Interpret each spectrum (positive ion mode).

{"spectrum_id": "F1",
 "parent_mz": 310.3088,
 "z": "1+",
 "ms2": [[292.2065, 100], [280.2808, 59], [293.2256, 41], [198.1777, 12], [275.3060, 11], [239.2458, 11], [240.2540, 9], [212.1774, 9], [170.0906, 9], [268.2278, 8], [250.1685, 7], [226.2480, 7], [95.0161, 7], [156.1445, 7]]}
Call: Best ion formula, uncertain: C20H40NO+. Much of the strong signal is not assigned to this ion. Retention 24.3 min.

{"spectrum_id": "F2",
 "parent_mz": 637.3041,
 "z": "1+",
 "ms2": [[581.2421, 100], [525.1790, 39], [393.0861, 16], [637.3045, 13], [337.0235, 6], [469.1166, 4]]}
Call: Mass differences fit C4H8 to 581.2421. Formula candidates: C29H49O15+ (92% of fragment height). Top candidate: [M+H]+ of C29H48O15. Assuming C29H49O15+: main product ions: 581.2421 C25H41O15+, 525.1790 C21H33O15+, 469.1166 C17H25O15+, 393.0861 C11H21O15+, 337.0235 C7H13O15+. Retention 23.8 min.

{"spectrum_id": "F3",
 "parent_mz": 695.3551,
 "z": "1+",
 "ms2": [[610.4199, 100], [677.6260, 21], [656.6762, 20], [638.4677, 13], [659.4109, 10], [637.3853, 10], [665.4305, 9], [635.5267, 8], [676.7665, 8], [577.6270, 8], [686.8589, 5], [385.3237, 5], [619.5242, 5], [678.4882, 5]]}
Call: Best ion formula, uncertain: C35H57N2O8P2+. This ion alone may not settle the call. Much of the strong signal is not assigned to this ion. Retention 22.8 min.

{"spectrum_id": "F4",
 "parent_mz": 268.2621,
 "ms2": [[268.2633, 100, "C17H34NO+ (precursor)"], [97.1009, 94, "C7H13+"], [233.2264, 75, "C17H29+ (H2O + NH3 lost)"], [135.1168, 69, "C10H15+"], [114.0912, 61, "C6H12NO+"], [95.0853, 53, "C7H11+"], [149.1325, 52], [121.1011, 48, "C9H13+"], [251.2368, 47, "C17H31O+ (NH3 lost)"], [111.1166, 47, "C8H15+"], [100.0754, 44, "C5H10NO+"], [128.1069, 41, "C7H14NO+"], [109.1010, 38, "C8H13+"], [111.0803, 34, "C7H11O+"]]}
Call: Probably FA 17:1 amide, C17H33NO, as [M+H]+. Confidence 0.81. Retention 22.9 min.

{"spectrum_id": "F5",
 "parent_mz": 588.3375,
 "ms2": [[370.1490, 100, "C18H23N2NaO5+•"], [151.8568, 9], [241.0616, 8], [570.4795, 6], [371.1324, 5], [571.4982, 3], [364.2945, 2], [219.1941, 2]]}
Call: [M+Na]+ of C33H47N3O5, probably CC(C)(C)c1cc(Cn2c(=O)[nH]c(=O)n(Cc3cc(C(C)(C)C)c(O)c(C(C)(C)C)c3)c2=O)cc(C(C)(C)C)c1O. Class: Benzene and substituted derivatives. A better scan would help confirm this. Confidence 0.71. Retention 22.7 min.
Candidates for C33H47N3O5 [M+Na]+, with the chance of each: CC(C)(C)c1cc(Cn2c(=O)[nH]c(=O)n(Cc3cc(C(C)(C)C)c(O)c(C(C)(C)C)c3)c2=O)cc(C(C)(C)C)c1O 71% | not listed 29%

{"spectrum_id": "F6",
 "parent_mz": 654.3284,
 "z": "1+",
 "ms2": [[581.2424, 100, "C29H43O8P2+ (C4H11N lost)"], [637.3037, 33, "C33H51O8P2+ (NH3 lost)"], [525.1772, 24], [393.0850, 7, "C15H23O8P2+"], [470.0961, 3], [389.9029, 2], [613.4440, 2], [122.8524, 2]]}
Call: Best ion formula, uncertain: C33H54NO8P2+. Confidence 0.58. Retention 22.8 min.
Candidates for C33H50O8P2 [M+NH4]+, with the chance of each: CC(C)(C)c1ccc(OP2(=O)OCC3(CO2)COP(=O)(Oc2ccc(C(C)(C)C)cc2C(C)(C)C)OC3)c(C(C)(C)C)c1 33% | not listed 67%

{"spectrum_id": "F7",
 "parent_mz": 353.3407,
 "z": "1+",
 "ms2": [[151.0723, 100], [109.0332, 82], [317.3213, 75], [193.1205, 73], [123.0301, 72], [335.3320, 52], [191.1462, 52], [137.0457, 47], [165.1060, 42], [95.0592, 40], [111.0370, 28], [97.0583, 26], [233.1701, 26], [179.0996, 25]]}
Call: The ion is C23H45O2+. A better scan would help confirm this. Much of the strong signal is not assigned to this ion. Retention 23.8 min.

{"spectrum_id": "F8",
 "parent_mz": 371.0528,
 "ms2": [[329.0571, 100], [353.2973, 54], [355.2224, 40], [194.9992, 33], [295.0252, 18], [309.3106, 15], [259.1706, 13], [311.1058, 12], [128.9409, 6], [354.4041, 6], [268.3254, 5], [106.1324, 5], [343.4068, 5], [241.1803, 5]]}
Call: Likely metal adduct ion. A better scan would help confirm this. Confidence 0.76. Retention 24.2 min.

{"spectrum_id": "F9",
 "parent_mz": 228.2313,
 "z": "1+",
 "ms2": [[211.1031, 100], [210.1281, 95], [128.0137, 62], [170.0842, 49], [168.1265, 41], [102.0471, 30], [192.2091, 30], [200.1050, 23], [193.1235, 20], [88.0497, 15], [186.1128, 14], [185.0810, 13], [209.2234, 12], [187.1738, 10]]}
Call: Best ion formula, uncertain: C14H30NO+. Much of the strong signal is not assigned to this ion. Retention 22.7 min.

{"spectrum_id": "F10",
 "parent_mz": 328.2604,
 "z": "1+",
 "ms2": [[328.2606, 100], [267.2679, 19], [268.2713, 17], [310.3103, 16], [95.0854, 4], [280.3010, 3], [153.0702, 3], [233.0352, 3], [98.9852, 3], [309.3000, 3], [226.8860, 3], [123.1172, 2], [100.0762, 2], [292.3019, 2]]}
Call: The ion is C20H35NNaO+. This ion alone may not settle the call. Retention 23.8 min.

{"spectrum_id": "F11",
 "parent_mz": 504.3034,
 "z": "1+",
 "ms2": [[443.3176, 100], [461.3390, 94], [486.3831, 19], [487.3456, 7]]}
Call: Best ion formula, uncertain: C23H48NNaO7P+. A better scan would help confirm this. Much of the strong signal is not assigned to this ion. Retention 24.2 min.

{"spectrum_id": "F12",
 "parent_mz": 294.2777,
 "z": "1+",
 "ms2": [[277.2516, 100, "C19H33O+ (NH3 lost)"], [259.2084, 40], [276.2688, 12, "C19H34N+ (H2O lost)"], [265.2209, 10], [210.1754, 7], [182.1597, 6], [170.0256, 6], [179.1224, 6], [198.0993, 5], [196.1935, 5], [184.1369, 4], [212.1867, 4], [156.0470, 4], [163.2115, 4]]}
Call: Likely formula C19H35NO ([M+H]+, ion C19H36NO+). Confidence 0.70. Retention 24.1 min.
Candidates, with the chance of each: 11-butyl-2-pent-4-enyl-1-azaspiro[5.5]undecan-10-ol, C=CCCCC1CCCC2(CCCC(O)C2CCCC)N1 as [M+H]+ 19% | 7-(2-amino-6-hexylcyclohexyl)heptanoic acid, CCCCCCC1CCCC(N)C1CCCCCCC(=O)O as [M+H-H2O]+ 10% | not listed 71%

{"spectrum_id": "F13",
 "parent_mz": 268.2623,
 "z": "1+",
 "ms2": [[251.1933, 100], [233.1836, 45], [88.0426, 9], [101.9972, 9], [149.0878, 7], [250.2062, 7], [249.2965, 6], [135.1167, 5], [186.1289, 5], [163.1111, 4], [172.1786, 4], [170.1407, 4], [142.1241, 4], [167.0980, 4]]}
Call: Best ion formula, uncertain: C17H34NO+. A better scan would help confirm this. Much of the strong signal is not assigned to this ion. Retention 24.0 min.

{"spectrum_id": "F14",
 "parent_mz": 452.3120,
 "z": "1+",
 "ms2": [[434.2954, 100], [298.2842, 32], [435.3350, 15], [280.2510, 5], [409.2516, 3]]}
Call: The ion is C22H47NO6P+. A better scan would help confirm this. Retention 24.1 min.

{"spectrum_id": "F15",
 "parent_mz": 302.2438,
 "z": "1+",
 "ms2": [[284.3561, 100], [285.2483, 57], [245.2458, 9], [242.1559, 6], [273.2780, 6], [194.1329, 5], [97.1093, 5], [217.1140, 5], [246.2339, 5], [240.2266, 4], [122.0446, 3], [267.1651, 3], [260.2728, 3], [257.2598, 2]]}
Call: The ion is C18H33NNaO+. This ion alone may not settle the call. Much of the strong signal is not assigned to this ion. Retention 23.4 min.

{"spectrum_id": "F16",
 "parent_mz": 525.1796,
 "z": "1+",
 "ms2": [[525.1811, 100, "C25H35O8P2+ (precursor)"], [469.1186, 66, "C21H27O8P2+ (C4H8 lost)"], [239.0475, 26, "C11H12O4P+"], [470.1222, 15], [337.0250, 11], [413.0563, 9, "C17H19O8P2+"], [227.0477, 4], [141.0704, 4, "C11H9+"], [393.0879, 4, "C22H18O5P+"], [283.1102, 4], [295.1104, 3], [240.0508, 3], [159.0811, 2], [313.1210, 2]]}
Call: Likely formula C25H34O8P2 ([M+H]+, ion C25H35O8P2+). Confidence 0.75. Retention 23.2 min.
Candidates for C25H34O8P2 [M+H]+, with the chance of each: CC(C)(C)c1ccc(OP2(=O)OCC3(CO2)COP(=O)(Oc2ccc(C(C)(C)C)cc2)OC3)cc1 (in silico) 12% | CC(C)(C)c1ccccc1OP1(=O)OCC2(CO1)COP(=O)(Oc1ccccc1C(C)(C)C)OC2 (in silico) 5% | not listed 83%

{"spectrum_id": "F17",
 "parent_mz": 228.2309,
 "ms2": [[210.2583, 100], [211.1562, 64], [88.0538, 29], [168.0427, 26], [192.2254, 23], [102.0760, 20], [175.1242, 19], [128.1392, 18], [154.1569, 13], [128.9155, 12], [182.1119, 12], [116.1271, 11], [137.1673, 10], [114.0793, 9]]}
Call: Best ion formula, uncertain: C14H30NO+. A better scan would help confirm this. Much of the strong signal is not assigned to this ion. Retention 23.7 min.

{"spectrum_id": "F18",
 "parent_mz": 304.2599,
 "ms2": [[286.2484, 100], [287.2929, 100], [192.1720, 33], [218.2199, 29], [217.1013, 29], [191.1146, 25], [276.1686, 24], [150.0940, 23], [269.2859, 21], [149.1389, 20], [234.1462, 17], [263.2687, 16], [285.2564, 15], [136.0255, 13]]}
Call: Best ion formula, uncertain: C18H35NNaO+. This ion alone may not settle the call. Much of the strong signal is not assigned to this ion. Retention 24.2 min.

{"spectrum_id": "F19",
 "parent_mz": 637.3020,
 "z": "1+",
 "ms2": [[581.2430, 100, "C29H43O8P2+ (C4H8 lost)"], [525.1800, 39, "C25H35O8P2+"], [393.0867, 16, "C15H23O8P2+"], [637.3059, 13, "C33H51O8P2+ (precursor)"], [337.0240, 6, "C11H15O8P2+"], [469.1175, 4, "C21H27O8P2+"]]}
Call: Best ion formula, uncertain: C33H51O8P2+. This ion alone may not settle the call. Confidence 0.74. Retention 22.7 min.

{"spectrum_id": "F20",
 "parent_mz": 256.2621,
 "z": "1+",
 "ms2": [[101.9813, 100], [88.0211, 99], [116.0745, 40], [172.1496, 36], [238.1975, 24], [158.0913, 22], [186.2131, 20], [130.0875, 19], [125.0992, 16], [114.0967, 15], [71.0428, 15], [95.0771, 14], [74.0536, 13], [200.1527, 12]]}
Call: Best ion formula, uncertain: C16H34NO+. Much of the strong signal is not assigned to this ion. Retention 23.5 min.

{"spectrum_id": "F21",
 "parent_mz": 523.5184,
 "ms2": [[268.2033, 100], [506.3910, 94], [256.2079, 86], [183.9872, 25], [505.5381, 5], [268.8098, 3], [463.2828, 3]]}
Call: Best ion formula, uncertain: C33H67N2O2+. A better scan would help confirm this. Much of the strong signal is not assigned to this ion. Retention 23.8 min.

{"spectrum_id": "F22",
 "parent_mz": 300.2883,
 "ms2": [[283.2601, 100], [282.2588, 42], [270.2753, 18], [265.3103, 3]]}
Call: The ion is C18H38NO2+. Retention 22.6 min.

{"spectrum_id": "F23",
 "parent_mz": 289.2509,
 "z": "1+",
 "ms2": [[289.2523, 100, "C20H33O+ (precursor)"], [272.2454, 10], [121.1011, 10, "C9H13+"], [135.1165, 9, "C10H15+"], [149.1322, 9, "C11H17+"], [107.0850, 7, "C8H11+"], [271.2412, 7, "C20H31+ (H2O lost)"], [95.0853, 6, "C7H11+"], [109.1011, 6, "C8H13+"], [163.1482, 6, "C12H19+"], [93.0695, 6, "C7H9+"], [169.0857, 5], [123.1168, 4, "C9H15+"], [145.1007, 4, "C11H13+"]]}
Call: The ion is C20H33O+. Confidence 0.93. Retention 24.0 min.

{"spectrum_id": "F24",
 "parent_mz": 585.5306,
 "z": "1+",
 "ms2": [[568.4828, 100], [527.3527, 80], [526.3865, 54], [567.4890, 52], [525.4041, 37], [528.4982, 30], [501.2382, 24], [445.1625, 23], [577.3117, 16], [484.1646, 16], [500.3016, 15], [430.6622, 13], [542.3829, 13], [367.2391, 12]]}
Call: Best ion formula, uncertain: C36H70N2NaO2+. This ion alone may not settle the call. Much of the strong signal is not assigned to this ion. Retention 24.4 min.

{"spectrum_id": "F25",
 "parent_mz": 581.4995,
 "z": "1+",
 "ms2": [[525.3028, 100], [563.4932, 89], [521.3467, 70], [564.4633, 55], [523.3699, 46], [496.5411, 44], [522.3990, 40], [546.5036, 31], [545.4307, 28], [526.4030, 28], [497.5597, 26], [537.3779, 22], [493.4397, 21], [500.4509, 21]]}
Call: The ion is C36H66N2NaO2+. This ion alone may not settle the call. Much of the strong signal is not assigned to this ion. Retention 22.6 min.

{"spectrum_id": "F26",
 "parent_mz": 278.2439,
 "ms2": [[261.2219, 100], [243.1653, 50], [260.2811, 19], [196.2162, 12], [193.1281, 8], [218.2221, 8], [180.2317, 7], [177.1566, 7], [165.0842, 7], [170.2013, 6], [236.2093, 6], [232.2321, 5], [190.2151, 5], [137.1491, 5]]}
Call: Best ion formula, uncertain: C16H33NNaO+. This ion alone may not settle the call. Much of the strong signal is not assigned to this ion. Retention 23.5 min.

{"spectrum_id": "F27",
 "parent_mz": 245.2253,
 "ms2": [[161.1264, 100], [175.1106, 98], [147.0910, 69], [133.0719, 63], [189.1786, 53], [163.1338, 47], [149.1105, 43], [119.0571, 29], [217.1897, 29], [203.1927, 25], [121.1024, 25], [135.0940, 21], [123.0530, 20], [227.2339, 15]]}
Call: The ion is C18H29+. A better scan would help confirm this. Much of the strong signal is not assigned to this ion. Retention 23.5 min.

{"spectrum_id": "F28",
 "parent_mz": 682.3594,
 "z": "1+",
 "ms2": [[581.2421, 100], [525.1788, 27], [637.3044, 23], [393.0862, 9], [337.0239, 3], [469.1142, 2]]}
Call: Mass differences fit C2H7N to 637.3044. Formula candidates: C35H56NO10S+ (100% of fragment height); C31H56NO15+ (94% of fragment height). Assuming C35H56NO10S+: main product ions: 637.3044 C33H49O10S+, 581.2421 C29H41O10S+, 525.1788 C25H33O10S+, 393.0862 C15H21O10S+. Retention 23.2 min.

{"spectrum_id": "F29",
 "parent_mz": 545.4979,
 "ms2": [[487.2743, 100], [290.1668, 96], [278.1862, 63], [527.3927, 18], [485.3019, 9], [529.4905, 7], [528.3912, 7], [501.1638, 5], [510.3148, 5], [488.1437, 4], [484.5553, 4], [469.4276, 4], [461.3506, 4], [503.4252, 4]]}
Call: Best ion formula, uncertain: C33H66N2NaO2+. This ion alone may not settle the call. Retention 24.0 min.

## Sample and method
Organism or sample type: Homo sapiens
Acquired on: LTQ Orbitrap Velos
This injection: method: lipidomics, positive mode; treatment: MERS-CoV delta4b mutant infection; time: 3 hours; material: Calu-3 2B4 cells
Study: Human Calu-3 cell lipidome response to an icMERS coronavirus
